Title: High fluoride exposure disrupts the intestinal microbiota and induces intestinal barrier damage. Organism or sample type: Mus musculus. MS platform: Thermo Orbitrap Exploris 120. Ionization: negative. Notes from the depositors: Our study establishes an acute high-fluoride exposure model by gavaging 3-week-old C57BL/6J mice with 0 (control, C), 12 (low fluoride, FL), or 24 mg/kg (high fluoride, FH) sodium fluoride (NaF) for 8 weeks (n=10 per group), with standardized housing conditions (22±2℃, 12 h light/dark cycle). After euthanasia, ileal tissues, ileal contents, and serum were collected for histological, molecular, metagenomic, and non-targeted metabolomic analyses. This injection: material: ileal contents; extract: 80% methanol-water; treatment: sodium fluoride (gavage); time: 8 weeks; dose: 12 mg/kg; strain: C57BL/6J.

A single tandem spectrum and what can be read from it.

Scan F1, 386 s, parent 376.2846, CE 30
Dominant (25-100%) | 88.0402 [C3H6NO2-]	116.9283	376.2847 [precursor]
Intermediate (5-25%) | 84.9387	99.9256	100.9333	315.1418	341.1203	359.1311
Best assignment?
A weak lead: FA 20:3 amide of alanine, C23H39NO3, [M-H]-. Estimated probability 0.57.
